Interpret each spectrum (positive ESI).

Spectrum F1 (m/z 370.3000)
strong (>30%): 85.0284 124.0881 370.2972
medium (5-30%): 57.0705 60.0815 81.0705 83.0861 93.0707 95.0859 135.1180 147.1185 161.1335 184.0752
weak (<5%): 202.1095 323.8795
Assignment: Low-mass fragments fit 161.1335 C12H17+, 95.0859 C7H11+, 93.0707 C7H9+, 85.0284 C4H5O2+, 83.0861 C6H11+, 81.0705 C6H9+, 60.0815 C3H10N+, 57.0705 C4H9+. Often a marker: 85.0284 (the acylcarnitine marker); isomers are possible. No formula scored well. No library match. Eluted at 4.6 min.

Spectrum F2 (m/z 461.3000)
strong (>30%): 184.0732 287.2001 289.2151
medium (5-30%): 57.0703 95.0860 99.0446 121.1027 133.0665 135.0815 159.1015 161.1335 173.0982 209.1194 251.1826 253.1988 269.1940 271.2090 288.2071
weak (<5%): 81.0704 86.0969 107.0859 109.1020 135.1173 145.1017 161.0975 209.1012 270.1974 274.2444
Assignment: Low-mass fragments fit 161.1335 C12H17+, 135.0815 C9H11O+, 99.0446 C5H7O2+, 95.0860 C7H11+, 57.0703 C4H9+. No formula scored well. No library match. Eluted at 4.7 min.

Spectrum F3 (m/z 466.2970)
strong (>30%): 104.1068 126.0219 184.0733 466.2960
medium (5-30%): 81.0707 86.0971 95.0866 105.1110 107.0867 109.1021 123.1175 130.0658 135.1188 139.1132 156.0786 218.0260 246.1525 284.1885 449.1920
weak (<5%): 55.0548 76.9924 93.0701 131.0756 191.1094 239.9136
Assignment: Low-mass fragments fit 130.0658 C9H8N+, 123.1175 C9H15+, 109.1021 C8H13+, 104.1068 C5H14NO+, 95.0866 C7H11+, 86.0971 C5H12N+, 81.0707 C6H9+. Often a marker: 104.1068 (choline); isomers are possible. No formula scored well. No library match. Eluted at 4.5 min.

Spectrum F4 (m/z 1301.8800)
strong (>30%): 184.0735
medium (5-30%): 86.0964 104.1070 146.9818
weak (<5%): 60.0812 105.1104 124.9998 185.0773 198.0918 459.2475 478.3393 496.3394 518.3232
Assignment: Low-mass fragments fit 104.1070 C5H14NO+, 86.0964 C5H12N+. Often a marker: 104.1070 (choline); isomers are possible. No formula scored well. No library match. Eluted at 5.1 min.

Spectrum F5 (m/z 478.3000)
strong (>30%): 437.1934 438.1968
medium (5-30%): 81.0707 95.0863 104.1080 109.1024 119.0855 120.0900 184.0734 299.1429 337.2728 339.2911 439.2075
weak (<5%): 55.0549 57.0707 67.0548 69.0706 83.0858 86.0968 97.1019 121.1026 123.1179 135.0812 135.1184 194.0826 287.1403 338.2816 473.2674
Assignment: The ion is C23H44NO9+. This scan alone may not settle the call. Some main peaks are unassigned, so the spectrum may be mixed. Eluted at 4.8 min.

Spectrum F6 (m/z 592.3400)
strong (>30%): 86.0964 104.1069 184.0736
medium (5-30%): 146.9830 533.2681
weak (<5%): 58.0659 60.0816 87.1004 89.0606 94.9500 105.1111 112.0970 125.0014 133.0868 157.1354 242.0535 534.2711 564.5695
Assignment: Likely the lipid LPC 22:5 (C30H52NO7P, [M+Na]+). Another ion of the same compound would help confirm this. Eluted at 5.1 min.
Peaks: 86.0964 C5H12N+; 104.1069 C5H14NO+; 146.9830 C4H4O4P+

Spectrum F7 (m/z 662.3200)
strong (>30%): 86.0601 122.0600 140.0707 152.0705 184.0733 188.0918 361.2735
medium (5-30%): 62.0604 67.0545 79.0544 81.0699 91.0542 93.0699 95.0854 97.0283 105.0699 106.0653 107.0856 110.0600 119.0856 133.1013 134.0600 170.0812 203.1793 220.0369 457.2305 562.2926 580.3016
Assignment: Low-mass fragments fit 133.1013 C10H13+, 119.0856 C9H11+, 107.0856 C8H11+, 106.0653 C7H8N+, 105.0699 C8H9+, 95.0854 C7H11+, 93.0699 C7H9+, 91.0542 C7H7+, 86.0601 C4H8NO+, 81.0699 C6H9+, 79.0544 C6H7+, 67.0545 C5H7+, 62.0604 C2H8NO+. Often a marker: 91.0542 (benzyl or tropylium); isomers are possible. No formula scored well. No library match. Eluted at 5.0 min.

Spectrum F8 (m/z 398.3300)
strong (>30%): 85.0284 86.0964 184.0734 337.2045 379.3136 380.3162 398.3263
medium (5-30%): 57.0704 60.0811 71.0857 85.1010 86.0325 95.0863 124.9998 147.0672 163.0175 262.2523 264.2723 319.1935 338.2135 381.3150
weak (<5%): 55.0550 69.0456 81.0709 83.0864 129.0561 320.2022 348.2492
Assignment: Low-mass fragments fit 95.0863 C7H11+, 86.0964 C5H12N+, 85.1010 C6H13+, 85.0284 C4H5O2+, 71.0857 C5H11+, 60.0811 C3H10N+, 57.0704 C4H9+. Often a marker: 85.0284 (the acylcarnitine marker); isomers are possible. No formula scored well. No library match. Eluted at 5.0 min.

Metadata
Species: Homo sapiens
Mass spectrometer: Q Exactive
Preparation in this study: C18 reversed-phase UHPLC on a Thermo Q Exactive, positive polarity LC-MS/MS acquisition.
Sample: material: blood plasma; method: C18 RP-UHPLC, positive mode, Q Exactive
Dataset: ONR HumanStudy
